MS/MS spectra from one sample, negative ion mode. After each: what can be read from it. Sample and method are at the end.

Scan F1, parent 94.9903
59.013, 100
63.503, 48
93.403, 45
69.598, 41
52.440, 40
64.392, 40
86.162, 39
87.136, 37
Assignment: Best ion formula, uncertain: CH4O3P-. This scan alone may not settle the call. Much of the strong signal is not assigned to this ion. Observed at 2.4 min. Collision energy 35.

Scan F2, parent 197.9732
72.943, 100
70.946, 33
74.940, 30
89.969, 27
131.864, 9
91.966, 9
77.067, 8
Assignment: Likely inorganic or metal-containing ion. Observed at 2.4 min. Collision energy 35.

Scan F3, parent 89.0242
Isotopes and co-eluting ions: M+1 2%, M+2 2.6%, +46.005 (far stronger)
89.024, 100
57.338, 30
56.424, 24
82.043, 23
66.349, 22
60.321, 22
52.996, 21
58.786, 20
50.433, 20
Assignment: Best ion formula, uncertain: C3H5O3-. This scan alone may not settle the call. Much of the strong signal is not assigned to this ion. Observed at 2.4 min. Collision energy 35.

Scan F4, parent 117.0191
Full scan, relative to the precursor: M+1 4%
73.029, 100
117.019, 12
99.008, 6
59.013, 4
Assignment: [M-H]- of C4H6O4, probably Succinic acid, O=C(O)CCC(=O)O. Observed at 2.5 min. Collision energy 35.
Chance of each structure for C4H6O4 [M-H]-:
- Succinic acid, O=C(O)CCC(=O)O, p=78%
- none of these, p=22%
Annotated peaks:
- 59.013 = C2H3O2- acetate or sugar cross-ring ion
- 73.029 = C3H5O2- loss of CO2
- 99.008 = C4H3O3- loss of H2O
- 117.019 = C4H5O4- precursor

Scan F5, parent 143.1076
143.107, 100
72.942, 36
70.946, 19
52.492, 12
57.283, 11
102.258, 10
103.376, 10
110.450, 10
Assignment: Ion formula C8H15O2-; adduct and structure open. This scan alone may not settle the call. The spectrum may be mixed. Observed at 2.5 min. Collision energy 35.

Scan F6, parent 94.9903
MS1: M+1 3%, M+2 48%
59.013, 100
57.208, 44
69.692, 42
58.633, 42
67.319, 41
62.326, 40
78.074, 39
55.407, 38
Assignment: Best ion formula, uncertain: C2H4ClO2-. This scan alone may not settle the call. Much of the strong signal is not assigned to this ion. Observed at 2.5 min. Collision energy 35.

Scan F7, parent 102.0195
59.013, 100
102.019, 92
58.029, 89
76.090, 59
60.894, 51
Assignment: Ion C3H4NO3-, likely [M-H]- of C3H5NO3; structure open. Observed at 2.5 min. Collision energy 35.
Chance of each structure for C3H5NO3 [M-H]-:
- 3-amino-3-oxopropanoic acid, NC(=O)CC(=O)O, p=13%
- 3-aminooxirane-2-carboxylic acid, NC1OC1C(=O)O, p=13%
- N-formylglycine, O=CNCC(=O)O, p=6%
- none of these, p=68%
Annotated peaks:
- 58.029 = C2H4NO- loss of CO2
- 59.013 = C2H3O2- loss of HNCO
- 102.019 = C3H4NO3- precursor

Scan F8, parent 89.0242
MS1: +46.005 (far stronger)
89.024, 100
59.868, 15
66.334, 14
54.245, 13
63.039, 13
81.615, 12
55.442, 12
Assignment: Best ion formula, uncertain: C3H5O3-. This scan alone may not settle the call. Observed at 2.5 min. Collision energy 35.

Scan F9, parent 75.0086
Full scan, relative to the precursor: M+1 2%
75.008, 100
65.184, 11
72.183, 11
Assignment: Ion formula C2H3O3-; adduct and structure open. This scan alone may not settle the call. Observed at 2.5 min. Collision energy 35.

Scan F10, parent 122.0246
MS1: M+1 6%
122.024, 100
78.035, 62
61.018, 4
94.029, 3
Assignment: Tentatively nicotinic acid, O=C(O)c1cccnc1 (C6H5NO2, [M-H]-). Observed at 2.5 min. Collision energy 35.
Chance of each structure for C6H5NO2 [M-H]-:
- nicotinic acid, O=C(O)c1cccnc1, p=52%
- Isonicotinic acid, O=C(O)c1ccncc1, p=6%
- 2-hydroxyazepin-4-one, O=c1cccnc(O)c1, p=6%
- none of these, p=36%
Annotated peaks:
- 78.035 = C5H4N- loss of CO2
- 94.029 = C5H4NO- loss of CO
- 122.024 = C6H4NO2- precursor

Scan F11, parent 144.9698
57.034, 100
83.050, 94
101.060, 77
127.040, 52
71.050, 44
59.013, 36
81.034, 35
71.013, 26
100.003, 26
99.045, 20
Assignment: No confident formula. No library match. The spectrum may be mixed. Observed at 2.6 min. Collision energy 35.

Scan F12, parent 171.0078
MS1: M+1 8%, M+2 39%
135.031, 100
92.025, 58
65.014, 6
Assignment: Ion formula C5H4ClN4O-; adduct and structure open. Observed at 2.6 min. Collision energy 35.
Chance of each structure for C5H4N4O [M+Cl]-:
- Hypoxanthine, Oc1ncnc2nc[nH]c12, p=30%
- none of these, p=70%
Annotated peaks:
- 65.014 = C3HN2- loss of C2H3ClN2O
- 92.025 = C4H2N3- loss of CH2ClNO
- 135.031 = C5H3N4O- loss of HCl

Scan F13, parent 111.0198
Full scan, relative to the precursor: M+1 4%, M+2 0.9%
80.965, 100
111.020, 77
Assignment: Ion formula C4H3N2O2-; adduct and structure open. May be an in-source fragment. Much of the strong signal is not assigned to this ion. Observed at 2.6 min. Collision energy 35.

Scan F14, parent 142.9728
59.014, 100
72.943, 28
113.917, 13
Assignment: Likely inorganic or metal-containing ion. This scan alone may not settle the call. The spectrum may be mixed. Observed at 2.6 min. Collision energy 35.

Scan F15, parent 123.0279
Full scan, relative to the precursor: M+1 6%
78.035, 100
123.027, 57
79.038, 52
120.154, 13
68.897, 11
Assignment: Ion C6H4NO2-, likely [M-H]- of C6H5NO2; structure open. What was isolated is the M+1 isotope of that ion. Observed at 2.6 min. Collision energy 35.

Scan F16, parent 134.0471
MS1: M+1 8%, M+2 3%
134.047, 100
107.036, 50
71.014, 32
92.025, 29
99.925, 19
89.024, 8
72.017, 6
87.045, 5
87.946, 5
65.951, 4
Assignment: Ion C5H4N5-, likely [M-H]- of C5H5N5; structure open. This scan alone may not settle the call. Observed at 2.6 min. Collision energy 35.
Chance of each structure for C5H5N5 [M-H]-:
- Adenine, Nc1nc[nH]c2ncnc1-2, p=38%
- 2-Aminopurine, Nc1ncc2[nH]cnc2n1, p=5%
- none of these, p=57%
Annotated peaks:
- 92.025 = C4H2N3- loss of CH2N2
- 107.036 = C4H3N4- loss of HCN
- 134.047 = C5H4N5- precursor

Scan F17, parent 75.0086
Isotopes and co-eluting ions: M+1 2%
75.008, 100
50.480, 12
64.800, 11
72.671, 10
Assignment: Ion formula C2H3O3-; adduct and structure open. This scan alone may not settle the call. Observed at 2.6 min. Collision energy 35.

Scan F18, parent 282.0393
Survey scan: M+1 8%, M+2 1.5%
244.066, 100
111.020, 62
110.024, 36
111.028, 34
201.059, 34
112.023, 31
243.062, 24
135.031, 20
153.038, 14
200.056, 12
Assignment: No confident formula. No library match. Observed at 2.6 min. Collision energy 35.

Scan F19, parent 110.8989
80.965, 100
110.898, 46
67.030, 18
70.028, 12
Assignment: Likely inorganic or metal-containing ion. This scan alone may not settle the call. The spectrum may be mixed. Observed at 2.6 min. Collision energy 35.

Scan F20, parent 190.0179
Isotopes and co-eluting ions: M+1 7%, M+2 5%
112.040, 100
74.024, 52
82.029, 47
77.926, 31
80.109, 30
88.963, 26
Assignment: Ion C6H8NO4S-, likely [M-H]- of C6H9NO4S; structure open. Observed at 2.6 min. Collision energy 35.
Chance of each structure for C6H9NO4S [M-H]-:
- 2-methyl-1,3-thiazolidine-2,4-dicarboxylic acid, CC1(C(=O)O)NC(C(=O)O)CS1, p=8%
- 2-[(1,1-dioxo-2,3-dihydrothiophen-3-yl)amino]acetic acid, O=C(O)CNC1C=CS(=O)(=O)C1, p=4%
- none of these, p=88%
Annotated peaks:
- 74.024 = C2H4NO2- loss of C4H4O2S
- 82.029 = C4H4NO- loss of C2H4O3S
- 112.040 = C5H6NO2- loss of CH2O2S

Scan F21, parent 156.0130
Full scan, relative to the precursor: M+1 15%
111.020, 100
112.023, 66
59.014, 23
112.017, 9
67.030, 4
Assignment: Ion C5H3N2O4-, likely [M-H]- of C5H4N2O4; structure open. What was isolated is the M+1 isotope of that ion. Observed at 2.6 min. Collision energy 35.

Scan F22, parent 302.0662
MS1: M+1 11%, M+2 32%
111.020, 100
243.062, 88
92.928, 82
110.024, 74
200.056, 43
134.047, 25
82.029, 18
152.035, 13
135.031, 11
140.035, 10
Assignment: Ion C10H13ClN5O4-, likely [M+Cl]- of C10H13N5O4; structure open. This ion alone may not settle the call. Observed at 2.7 min. Collision energy 35.
Annotated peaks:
- 82.029 = C4H4NO-
- 110.024 = C5H4NO2- loss of C5H9ClN4O2
- 111.020 = C4H3N2O2- loss of C6H10ClN3O2
- 134.047 = C5H4N5- loss of C5H9ClO4
- 135.031 = C5H3N4O- loss of C5H10ClNO3
- 152.035 = C7H6NO3- loss of C3H7ClN4O

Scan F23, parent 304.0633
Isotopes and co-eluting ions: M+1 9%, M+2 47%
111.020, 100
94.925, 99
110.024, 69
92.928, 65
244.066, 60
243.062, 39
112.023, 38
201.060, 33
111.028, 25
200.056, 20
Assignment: Likely inorganic or metal-containing ion. This scan alone may not settle the call. Observed at 2.7 min. Collision energy 35.

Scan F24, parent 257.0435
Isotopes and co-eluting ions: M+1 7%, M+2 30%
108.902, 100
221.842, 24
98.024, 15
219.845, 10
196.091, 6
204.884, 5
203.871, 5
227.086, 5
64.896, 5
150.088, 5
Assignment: Likely inorganic or metal-containing ion. Observed at 2.7 min. Collision energy 35.

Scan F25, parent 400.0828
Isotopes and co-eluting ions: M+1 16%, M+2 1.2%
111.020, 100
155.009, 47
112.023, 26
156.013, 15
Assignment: Tentative formulas, best first: C15H20N3O6P2- 0.14. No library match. Observed at 2.7 min. Collision energy 35.

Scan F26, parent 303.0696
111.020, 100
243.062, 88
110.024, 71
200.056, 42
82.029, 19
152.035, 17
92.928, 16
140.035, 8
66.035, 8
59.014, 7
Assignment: Tentatively Adenosine, Nc1ncnc2c1ncn2C1OC(CO)C(O)C1O or a related isomer (C10H13N5O4, [M+Cl]-). What was isolated is the M+1 isotope of that ion. The spectrum may be mixed. Observed at 2.7 min. Collision energy 35.

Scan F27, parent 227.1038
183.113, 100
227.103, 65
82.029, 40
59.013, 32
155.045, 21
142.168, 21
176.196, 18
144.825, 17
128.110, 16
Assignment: Ion C10H15N2O4-, likely [M-H]- of C10H16N2O4; structure open. The spectrum may be mixed. Observed at 2.7 min. Collision energy 35.
Chance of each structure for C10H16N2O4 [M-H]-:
- Pyroglutamylvaline, CC(C)C(NC(=O)C1CCC(=O)N1)C(=O)O, p=23%
- 3-(3,6-dioxo-5-propan-2-ylpiperazin-2-yl)propanoic acid, CC(C)C1NC(=O)C(CCC(=O)O)NC1=O, p=9%
- none of these, p=68%
Annotated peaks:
- 59.013 = C2H3O2- loss of C8H12N2O2
- 82.029 = C4H4NO- loss of C6H11NO3
- 155.045 = C6H7N2O3- loss of C4H8O
- 183.113 = C9H15N2O2- loss of CO2
- 227.103 = C10H15N2O4- precursor

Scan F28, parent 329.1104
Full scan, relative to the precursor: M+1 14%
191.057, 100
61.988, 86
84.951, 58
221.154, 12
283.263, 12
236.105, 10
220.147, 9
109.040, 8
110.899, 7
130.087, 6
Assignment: No confident formula. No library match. Observed at 2.7 min. Collision energy 35.

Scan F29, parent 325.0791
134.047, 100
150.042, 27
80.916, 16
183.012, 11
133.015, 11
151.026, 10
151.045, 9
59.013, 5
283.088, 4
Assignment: Best ion formula, uncertain: C12H13N4O7-. This scan alone may not settle the call. The spectrum may be mixed. Observed at 2.8 min. Collision energy 35.

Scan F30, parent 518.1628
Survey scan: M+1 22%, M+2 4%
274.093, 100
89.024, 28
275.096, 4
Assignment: Tentative formulas, best first: C20H28N3O13- 0.54. Top candidate: [M-H]- of C20H29N3O13. If C20H28N3O13-: fragment formulas: 274.093 C11H16NO7-, 89.024 C3H5O3-. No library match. Observed at 2.8 min. Collision energy 35.

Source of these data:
Species: Vibrio cholerae
Mass spectrometer: Thermo Fusion Orbitrap
Run details: material: bacterial cells; method: hilic neg; strain: N16961 background; factor: mutanat; sample source: Bacterial origin
Dataset: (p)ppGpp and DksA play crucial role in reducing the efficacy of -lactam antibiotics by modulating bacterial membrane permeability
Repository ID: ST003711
